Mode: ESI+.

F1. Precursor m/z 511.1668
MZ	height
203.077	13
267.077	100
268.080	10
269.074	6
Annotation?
Ion formula probably C20H32N4NaO6S2+. Class: Carboxylic acids and derivatives. Estimated probability 0.88. Eluted at 43 s.

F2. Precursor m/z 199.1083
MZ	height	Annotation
125.071	11	C6H9N2O+ loss of C3H6O2
127.127	6
128.949	7
129.110	7
136.941	7
145.050	7
153.065	6	C7H9N2O2+ loss of C2H6O
153.101	82	C8H13N2O+ loss of CH2O2
154.105	13
155.115	15
158.960	6
163.055	7
169.131	6
171.110	18
181.095	59	C9H13N2O2+ loss of H2O
182.096	6
197.126	15
199.107	100	precursor
Which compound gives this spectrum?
Likely formula C9H14N2O3 ([M+H]+, ion C9H15N2O3+). Estimated probability 0.82. Eluted at 36 s.

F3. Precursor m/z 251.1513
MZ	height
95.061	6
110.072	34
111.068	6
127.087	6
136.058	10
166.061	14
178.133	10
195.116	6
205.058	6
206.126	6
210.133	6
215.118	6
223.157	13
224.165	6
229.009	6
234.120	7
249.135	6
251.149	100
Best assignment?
Ion formula probably C12H19N4O2+. A better scan would help confirm this. Eluted at 34 s.

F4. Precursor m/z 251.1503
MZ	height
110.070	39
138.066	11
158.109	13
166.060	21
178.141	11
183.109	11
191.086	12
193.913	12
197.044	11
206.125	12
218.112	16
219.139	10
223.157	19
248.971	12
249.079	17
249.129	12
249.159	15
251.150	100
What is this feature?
No confident formula. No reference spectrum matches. Eluted at 50 s.

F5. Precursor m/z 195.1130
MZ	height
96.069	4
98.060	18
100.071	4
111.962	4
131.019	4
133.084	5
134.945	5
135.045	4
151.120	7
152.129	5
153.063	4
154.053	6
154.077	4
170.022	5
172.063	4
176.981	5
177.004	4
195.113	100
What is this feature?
Ion formula probably C10H15N2O2+. A better scan would help confirm this. Eluted at 63 s.

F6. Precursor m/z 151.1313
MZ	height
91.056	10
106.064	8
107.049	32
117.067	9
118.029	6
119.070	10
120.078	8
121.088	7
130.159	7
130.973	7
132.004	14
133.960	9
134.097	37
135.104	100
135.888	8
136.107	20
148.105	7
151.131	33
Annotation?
No confident formula. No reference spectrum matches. Eluted at 48 s.

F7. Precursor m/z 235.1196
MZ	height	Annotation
98.063	3
110.070	30	C5H8N3+ loss of C6H7NO2
111.074	3
121.078	4	C7H9N2+ loss of C4H6N2O2
135.091	3	C8H11N2+ loss of C3H4N2O2
137.046	4	C5H5N4O+ loss of C6H10O
137.070	3	C7H9N2O+ loss of C4H6N2O
148.052	3
149.072	3	C8H9N2O+ loss of C3H6N2O
151.982	3
154.074	6
162.102	4	C9H12N3+ loss of C2H3NO2
166.058	6
174.103	4	C10H12N3+ loss of CH3NO2
207.121	3	C10H15N4O+ loss of CO
208.127	3
217.107	4	C11H13N4O+ loss of H2O
235.119	100	precursor
Annotation?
Ion formula probably C11H15N4O2+. Estimated probability 0.85. Eluted at 24 s.

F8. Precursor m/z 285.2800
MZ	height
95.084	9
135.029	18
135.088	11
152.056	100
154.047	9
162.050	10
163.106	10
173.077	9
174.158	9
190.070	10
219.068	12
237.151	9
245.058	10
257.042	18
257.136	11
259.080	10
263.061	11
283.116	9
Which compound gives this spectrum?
No confident formula. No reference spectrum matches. Eluted at 33 s.

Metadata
Source given for the study: mixed oral bacterial isolates
Acquired on: maXis
Sample: material: biofilm extract
Study: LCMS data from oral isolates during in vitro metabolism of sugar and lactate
Keywords: oral bacteria
Accession: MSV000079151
